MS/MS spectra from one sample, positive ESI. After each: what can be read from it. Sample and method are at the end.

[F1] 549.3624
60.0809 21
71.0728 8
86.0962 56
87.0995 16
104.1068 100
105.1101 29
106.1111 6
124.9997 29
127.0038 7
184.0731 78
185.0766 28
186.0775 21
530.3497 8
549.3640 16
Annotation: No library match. Formula: undetermined. By mass alone: 104.1068 C5H14NO+, 86.0962 C5H12N+, 60.0809 C3H10N+. Often a marker: 104.1068 (choline); isomers are possible. Observed at 7.6 min.

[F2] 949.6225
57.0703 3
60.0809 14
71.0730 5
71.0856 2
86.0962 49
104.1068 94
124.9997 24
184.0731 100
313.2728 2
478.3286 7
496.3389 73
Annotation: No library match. Formula: undetermined. By mass alone: 104.1068 C5H14NO+, 86.0962 C5H12N+, 60.0809 C3H10N+. Often a marker: 104.1068 (choline); isomers are possible. Observed at 7.6 min.

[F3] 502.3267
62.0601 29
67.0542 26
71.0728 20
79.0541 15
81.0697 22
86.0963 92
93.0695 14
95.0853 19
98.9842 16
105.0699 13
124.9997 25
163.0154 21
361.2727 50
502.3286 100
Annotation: C24H50NNaO6P+; most likely C24H50NO6P as [M+Na]+. No structure assigned. Another ion of the same compound would help confirm this. Observed at 7.4 min.
Fragment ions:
- 62.0601: C2H8NO+
- 67.0542: C5H7+
- 79.0541: C6H7+
- 81.0697: C6H9+
- 86.0963: C5H12N+
- 93.0695: C7H9+
- 95.0853: C7H11+
- 105.0699: C8H9+
- 361.2727: C23H37O3+
- 502.3286: C24H50NNaO6P+ (precursor)

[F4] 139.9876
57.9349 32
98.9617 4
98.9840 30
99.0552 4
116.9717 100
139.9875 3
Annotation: Likely inorganic or metal-containing ion. Observed at 7.4 min.

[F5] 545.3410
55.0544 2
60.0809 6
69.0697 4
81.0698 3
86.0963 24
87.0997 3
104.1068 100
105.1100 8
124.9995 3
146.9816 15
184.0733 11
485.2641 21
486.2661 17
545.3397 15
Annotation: A weak lead: LPC 18:1, C26H52NO7P, [M+Na]+. The selected precursor is its M+1 isotope peak. Observed at 7.7 min.

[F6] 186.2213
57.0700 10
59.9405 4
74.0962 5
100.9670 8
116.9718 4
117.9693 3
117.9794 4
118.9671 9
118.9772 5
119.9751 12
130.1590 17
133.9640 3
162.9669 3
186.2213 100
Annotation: The ion is C12H28N+. Observed at 7.5 min.

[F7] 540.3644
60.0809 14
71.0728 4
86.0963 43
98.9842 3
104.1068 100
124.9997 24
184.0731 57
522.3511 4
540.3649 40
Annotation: C26H55NO8P+; most likely C26H54NO8P as [M+H]+. No structure assigned. Likely class: Glycerophospholipids. Observed at 7.7 min.
Fragment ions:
- 60.0809: C3H10N+
- 86.0963: C5H12N+
- 104.1068: C5H14NO+
- 124.9997: C2H6O4P+
- 184.0731: C5H15NO4P+
- 540.3649: C26H55NO8P+ (precursor)

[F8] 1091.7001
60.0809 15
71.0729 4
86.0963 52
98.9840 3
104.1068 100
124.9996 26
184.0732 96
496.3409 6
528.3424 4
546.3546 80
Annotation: A weak lead: LPC 20:3, C28H52NO7P, [2M+H]+. Another ion of the same compound would help confirm this. Observed at 7.6 min.
Fragment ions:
- 60.0809: C3H10N+
- 86.0963: C5H12N+
- 104.1068: C5H14NO+
- 124.9996: C2H6O4P+
- 184.0732: C5H15NO4P+

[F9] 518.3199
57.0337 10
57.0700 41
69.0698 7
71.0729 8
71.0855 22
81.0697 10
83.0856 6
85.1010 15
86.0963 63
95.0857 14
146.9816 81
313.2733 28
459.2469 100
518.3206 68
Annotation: Probably LPC 16:0, C24H50NO7P, as [M+Na]+. Observed at 7.5 min.
Fragment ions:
- 57.0337: C3H5O+
- 57.0700: C4H9+
- 69.0698: C5H9+
- 71.0855: C5H11+
- 81.0697: C6H9+
- 83.0856: C6H11+
- 85.1010: C6H13+
- 86.0963: C5H12N+
- 95.0857: C7H11+
- 146.9816: C2H5NaO4P+
- 313.2733: C19H37O3+
- 459.2469: C21H41NaO7P+
- 518.3206: C24H50NNaO7P+ (precursor)

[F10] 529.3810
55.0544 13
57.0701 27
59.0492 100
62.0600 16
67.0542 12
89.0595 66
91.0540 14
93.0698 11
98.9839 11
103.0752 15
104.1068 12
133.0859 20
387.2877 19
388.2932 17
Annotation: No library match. Formula: undetermined. By mass alone: 133.0859 C6H13O3+, 104.1068 C5H14NO+, 103.0752 C5H11O2+, 93.0698 C7H9+, 91.0540 C7H7+, 89.0595 C4H9O2+, 67.0542 C5H7+, 62.0600 C2H8NO+, 59.0492 C3H7O+, 57.0701 C4H9+, 55.0544 C4H7+. Often a marker: 133.0859 (polyethylene glycol unit), 89.0595 (polyethylene glycol unit); isomers are possible. Observed at 7.4 min.

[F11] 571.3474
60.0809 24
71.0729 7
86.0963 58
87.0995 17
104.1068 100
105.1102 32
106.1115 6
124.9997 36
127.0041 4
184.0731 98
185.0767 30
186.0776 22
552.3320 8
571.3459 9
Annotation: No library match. Formula: undetermined. By mass alone: 104.1068 C5H14NO+, 86.0963 C5H12N+, 60.0809 C3H10N+. Often a marker: 104.1068 (choline); isomers are possible. Observed at 7.3 min.

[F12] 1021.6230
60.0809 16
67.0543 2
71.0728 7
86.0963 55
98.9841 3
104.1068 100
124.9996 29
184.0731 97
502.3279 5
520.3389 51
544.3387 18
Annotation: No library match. Formula: undetermined. By mass alone: 104.1068 C5H14NO+, 86.0963 C5H12N+, 60.0809 C3H10N+. Often a marker: 104.1068 (choline); isomers are possible. Observed at 7.3 min.

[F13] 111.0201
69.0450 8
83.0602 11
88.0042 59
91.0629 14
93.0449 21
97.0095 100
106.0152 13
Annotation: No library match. Formula: undetermined. Observed at 7.4 min.

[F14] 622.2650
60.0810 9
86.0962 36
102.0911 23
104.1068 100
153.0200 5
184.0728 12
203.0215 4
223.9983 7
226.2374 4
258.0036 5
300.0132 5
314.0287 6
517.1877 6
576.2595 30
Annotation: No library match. Tentative formulas, best first: C34H40NO10+ 0.46. Mass differences fit CH2O2 to 576.2595. By mass alone: 104.1068 C5H14NO+, 102.0911 C5H12NO+, 86.0962 C5H12N+, 60.0810 C3H10N+. Often a marker: 104.1068 (choline); isomers are possible. Observed at 7.4 min.

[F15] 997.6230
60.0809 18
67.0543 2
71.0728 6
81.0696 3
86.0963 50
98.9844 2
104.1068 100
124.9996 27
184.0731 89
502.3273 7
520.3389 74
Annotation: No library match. Formula: undetermined. By mass alone: 104.1068 C5H14NO+, 86.0963 C5H12N+, 60.0809 C3H10N+. Often a marker: 104.1068 (choline); isomers are possible. Observed at 7.3 min.

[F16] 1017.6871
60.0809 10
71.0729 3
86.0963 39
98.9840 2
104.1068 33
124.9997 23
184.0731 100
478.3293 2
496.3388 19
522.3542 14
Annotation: Best ion formula, uncertain: C48H104N2NaO14P2+. Another ion of the same compound would help confirm this. Observed at 7.6 min.
Fragment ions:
- 60.0809: C3H10N+
- 86.0963: C5H12N+
- 104.1068: C5H14NO+

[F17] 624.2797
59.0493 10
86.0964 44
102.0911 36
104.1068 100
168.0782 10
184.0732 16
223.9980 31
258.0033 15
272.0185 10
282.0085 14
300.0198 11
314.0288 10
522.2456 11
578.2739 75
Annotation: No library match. Formula: undetermined. Mass differences fit CH2O2 to 578.2739. By mass alone: 104.1068 C5H14NO+, 102.0911 C5H12NO+, 86.0964 C5H12N+, 59.0493 C3H7O+. Often a marker: 104.1068 (choline); isomers are possible. Observed at 7.7 min.

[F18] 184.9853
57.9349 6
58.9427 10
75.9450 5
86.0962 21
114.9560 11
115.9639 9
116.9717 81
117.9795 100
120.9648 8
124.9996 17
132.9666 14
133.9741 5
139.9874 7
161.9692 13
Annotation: Likely inorganic or metal-containing ion. Observed at 7.5 min.

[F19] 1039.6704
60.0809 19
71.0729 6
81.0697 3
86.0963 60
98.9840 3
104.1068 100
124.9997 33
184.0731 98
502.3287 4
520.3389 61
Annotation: Best ion formula, uncertain: C52H101N2O14P2+. Likely class: Glycerophospholipids. Observed at 7.3 min.
Fragment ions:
- 60.0809: C3H10N+
- 86.0963: C5H12N+
- 104.1068: C5H14NO+
- 124.9997: C2H6O4P+
- 184.0731: C5H15NO4P+

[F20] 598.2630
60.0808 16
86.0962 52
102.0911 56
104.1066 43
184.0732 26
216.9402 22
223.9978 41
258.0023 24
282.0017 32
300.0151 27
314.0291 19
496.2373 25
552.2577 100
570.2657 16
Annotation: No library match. Tentative formulas, best first: C24H44N3O12S+ 0.12. Mass differences fit CH2O2 to 552.2577. By mass alone: 104.1066 C5H14NO+, 102.0911 C5H12NO+, 86.0962 C5H12N+, 60.0808 C3H10N+. Often a marker: 104.1066 (choline); isomers are possible. Observed at 7.5 min.

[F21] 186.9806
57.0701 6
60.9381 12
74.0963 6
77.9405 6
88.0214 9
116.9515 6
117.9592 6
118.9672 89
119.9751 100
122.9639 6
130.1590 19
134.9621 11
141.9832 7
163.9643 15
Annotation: Likely inorganic or metal-containing ion. Observed at 7.4 min.

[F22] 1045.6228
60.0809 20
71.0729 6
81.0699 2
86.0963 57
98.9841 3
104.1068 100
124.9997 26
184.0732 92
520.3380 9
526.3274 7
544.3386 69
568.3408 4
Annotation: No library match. Formula: undetermined. By mass alone: 104.1068 C5H14NO+, 86.0963 C5H12N+, 60.0809 C3H10N+. Often a marker: 104.1068 (choline); isomers are possible. Observed at 7.3 min.

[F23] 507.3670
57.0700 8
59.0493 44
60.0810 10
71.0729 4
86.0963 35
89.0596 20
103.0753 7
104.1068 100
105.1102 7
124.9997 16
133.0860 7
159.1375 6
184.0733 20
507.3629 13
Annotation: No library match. Formula: undetermined. By mass alone: 159.1375 C9H19O2+, 133.0860 C6H13O3+, 104.1068 C5H14NO+, 103.0753 C5H11O2+, 89.0596 C4H9O2+, 86.0963 C5H12N+, 60.0810 C3H10N+, 59.0493 C3H7O+, 57.0700 C4H9+. Often a marker: 104.1068 (choline), 89.0596 (polyethylene glycol unit); isomers are possible. Observed at 7.5 min.

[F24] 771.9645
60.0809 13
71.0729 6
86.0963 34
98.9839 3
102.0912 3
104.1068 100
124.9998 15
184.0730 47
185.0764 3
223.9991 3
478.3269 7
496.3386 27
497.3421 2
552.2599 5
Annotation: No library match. Formula: undetermined. By mass alone: 104.1068 C5H14NO+, 86.0963 C5H12N+, 60.0809 C3H10N+. Often a marker: 104.1068 (choline); isomers are possible. Observed at 7.6 min.

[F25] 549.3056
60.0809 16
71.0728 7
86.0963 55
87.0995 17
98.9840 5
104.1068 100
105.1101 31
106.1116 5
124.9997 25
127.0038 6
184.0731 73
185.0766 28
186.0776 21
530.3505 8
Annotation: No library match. Formula: undetermined. By mass alone: 104.1068 C5H14NO+, 86.0963 C5H12N+, 60.0809 C3H10N+. Often a marker: 104.1068 (choline); isomers are possible. Observed at 7.6 min.

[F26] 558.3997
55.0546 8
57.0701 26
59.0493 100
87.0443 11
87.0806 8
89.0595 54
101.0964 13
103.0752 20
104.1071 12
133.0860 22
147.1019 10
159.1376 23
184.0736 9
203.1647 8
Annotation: Best ion formula, uncertain: C30H56NO8+. Another ion of the same compound would help confirm this. Observed at 7.6 min.
Fragment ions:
- 55.0546: C4H7+
- 57.0701: C4H9+
- 59.0493: C3H7O+
- 87.0443: C4H7O2+
- 87.0806: C5H11O+
- 101.0964: C6H13O+
- 103.0752: C5H11O2+
- 104.1071: C5H14NO+
- 147.1019: C7H15O3+
- 159.1376: C9H19O2+
- 203.1647: C11H23O3+

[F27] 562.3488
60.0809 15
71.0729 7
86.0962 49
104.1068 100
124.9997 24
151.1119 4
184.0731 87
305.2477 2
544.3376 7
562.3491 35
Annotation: Probably PC 20:2, C28H52NO8P, as [M+H]+. Observed at 7.4 min.
Fragment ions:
- 60.0809: C3H10N+
- 86.0962: C5H12N+
- 104.1068: C5H14NO+
- 124.9997: C2H6O4P+
- 184.0731: C5H15NO4P+
- 544.3376: C28H51NO7P+
- 562.3491: C28H53NO8P+ (precursor)

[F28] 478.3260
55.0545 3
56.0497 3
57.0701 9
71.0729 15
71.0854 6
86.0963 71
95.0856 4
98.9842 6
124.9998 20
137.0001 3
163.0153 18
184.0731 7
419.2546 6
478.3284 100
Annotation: A weak lead: LPC 16:0, C24H50NO7P, [M+H-H2O]+. This scan alone may not settle the call. Observed at 7.6 min.
Fragment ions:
- 56.0497: C3H6N+
- 57.0701: C4H9+
- 71.0854: C5H11+
- 86.0963: C5H12N+
- 95.0856: C7H11+
- 98.9842: H4O4P+
- 124.9998: C2H6O4P+
- 163.0153: C5H8O4P+
- 184.0731: C5H15NO4P+
- 419.2546: C21H40O6P+
- 478.3284: C24H49NO6P+ (precursor)

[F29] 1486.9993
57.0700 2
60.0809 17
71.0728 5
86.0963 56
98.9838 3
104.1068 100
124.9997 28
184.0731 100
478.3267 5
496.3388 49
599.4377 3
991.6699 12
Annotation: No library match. Formula: undetermined. By mass alone: 104.1068 C5H14NO+, 86.0963 C5H12N+, 60.0809 C3H10N+. Often a marker: 104.1068 (choline); isomers are possible. Observed at 7.6 min.

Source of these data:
Organism or sample type: Mus musculus
Acquired on: Q Exactive
Material: blood serum
Extract: 70% methanol
Data set: BAAT knockout mouse metabolome
Keywords: Mouse, bile acid, BAAT
